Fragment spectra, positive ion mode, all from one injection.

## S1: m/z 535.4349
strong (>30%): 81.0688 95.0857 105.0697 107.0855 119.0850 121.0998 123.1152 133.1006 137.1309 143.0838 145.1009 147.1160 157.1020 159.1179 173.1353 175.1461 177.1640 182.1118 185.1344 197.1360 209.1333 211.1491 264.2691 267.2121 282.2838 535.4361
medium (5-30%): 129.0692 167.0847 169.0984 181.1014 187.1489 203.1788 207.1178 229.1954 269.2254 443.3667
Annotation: By mass alone: 147.1160 C11H15+, 145.1009 C11H13+, 133.1006 C10H13+, 129.0692 C10H9+, 121.0998 C9H13+, 119.0850 C9H11+, 107.0855 C8H11+, 105.0697 C8H9+, 95.0857 C7H11+, 81.0688 C6H9+. RT 563 s.

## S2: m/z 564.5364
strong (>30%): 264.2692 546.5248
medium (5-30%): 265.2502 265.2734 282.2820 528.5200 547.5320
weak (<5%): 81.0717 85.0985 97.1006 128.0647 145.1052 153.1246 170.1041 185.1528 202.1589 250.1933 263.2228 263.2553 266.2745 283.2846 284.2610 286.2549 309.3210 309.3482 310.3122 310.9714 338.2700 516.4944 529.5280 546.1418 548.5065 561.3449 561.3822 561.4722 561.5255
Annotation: The ion is C36H70NO3+. RT 563 s.

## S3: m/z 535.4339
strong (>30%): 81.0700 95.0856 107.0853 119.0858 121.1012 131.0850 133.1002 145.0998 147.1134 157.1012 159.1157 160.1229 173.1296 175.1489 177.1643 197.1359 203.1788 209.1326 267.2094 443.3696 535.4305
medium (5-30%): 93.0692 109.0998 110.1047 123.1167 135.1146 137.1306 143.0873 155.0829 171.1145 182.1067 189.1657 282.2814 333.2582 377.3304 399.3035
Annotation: By mass alone: 159.1157 C12H15+, 157.1012 C12H13+, 145.0998 C11H13+, 133.1002 C10H13+, 131.0850 C10H11+, 123.1167 C9H15+, 121.1012 C9H13+, 119.0858 C9H11+, 107.0853 C8H11+, 95.0856 C7H11+, 93.0692 C7H9+, 81.0700 C6H9+. RT 563 s.

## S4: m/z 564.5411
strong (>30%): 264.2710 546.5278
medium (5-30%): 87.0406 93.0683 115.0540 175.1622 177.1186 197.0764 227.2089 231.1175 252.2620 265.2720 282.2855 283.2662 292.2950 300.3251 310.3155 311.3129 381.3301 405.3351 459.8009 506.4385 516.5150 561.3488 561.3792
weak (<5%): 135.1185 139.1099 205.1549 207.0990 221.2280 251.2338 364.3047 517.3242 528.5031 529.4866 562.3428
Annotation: Losses from the precursor: H2O to 546.5278. By mass alone: 115.0540 C9H7+. RT 564 s.

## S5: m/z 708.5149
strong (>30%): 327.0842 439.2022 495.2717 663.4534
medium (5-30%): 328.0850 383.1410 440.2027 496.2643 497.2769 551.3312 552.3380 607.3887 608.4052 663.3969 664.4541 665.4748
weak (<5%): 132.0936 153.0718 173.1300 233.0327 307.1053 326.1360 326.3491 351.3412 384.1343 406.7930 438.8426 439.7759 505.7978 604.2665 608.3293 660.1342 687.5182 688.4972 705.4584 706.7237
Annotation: Losses from the precursor: C2H7N to 663.4534. Ranked ion formulas (unconfirmed): C37H75NO9P+, score 0.29. RT 574 s.

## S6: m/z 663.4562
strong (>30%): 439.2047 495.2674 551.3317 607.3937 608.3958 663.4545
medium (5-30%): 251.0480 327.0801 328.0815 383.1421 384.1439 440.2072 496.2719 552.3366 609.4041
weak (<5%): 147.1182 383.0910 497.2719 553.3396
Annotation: The ion is C42H64O4P+. RT 575 s.

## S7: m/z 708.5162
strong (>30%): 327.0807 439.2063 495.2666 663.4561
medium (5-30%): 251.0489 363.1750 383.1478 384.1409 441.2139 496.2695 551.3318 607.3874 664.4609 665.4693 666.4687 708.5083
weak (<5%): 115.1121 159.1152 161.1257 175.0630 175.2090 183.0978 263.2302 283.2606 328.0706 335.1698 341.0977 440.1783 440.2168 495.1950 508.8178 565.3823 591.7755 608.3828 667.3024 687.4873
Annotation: Losses from the precursor: C2H7N to 663.4561. Ranked ion formulas (unconfirmed): C37H75NO9P+, score 0.65. Top candidate: [M+H]+ of C37H74NO9P. Assuming C37H75NO9P+: main product ions: 666.4687 C34H69NO9P+, 665.4693 C35H70O9P+, 663.4561 C35H68O9P+, 551.3318 C27H52O9P+, 495.2666 C23H44O9P+, 439.2063 C19H36O9P+, 363.1750 C13H32O9P+, 115.1121 C7H15O+. RT 576 s.

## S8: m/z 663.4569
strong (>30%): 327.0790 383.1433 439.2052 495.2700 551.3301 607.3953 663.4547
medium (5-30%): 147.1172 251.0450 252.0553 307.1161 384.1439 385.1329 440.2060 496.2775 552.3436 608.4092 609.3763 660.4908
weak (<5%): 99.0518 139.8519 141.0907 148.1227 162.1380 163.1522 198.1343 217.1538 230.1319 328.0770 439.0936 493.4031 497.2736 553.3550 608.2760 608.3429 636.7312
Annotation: Tentative composition C42H64O4P+. A better scan would help confirm this. RT 577 s.

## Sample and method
Sample origin: Homo sapiens
Instrument: maXis
Sample: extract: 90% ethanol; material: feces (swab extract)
Project: AMG 500 09202016
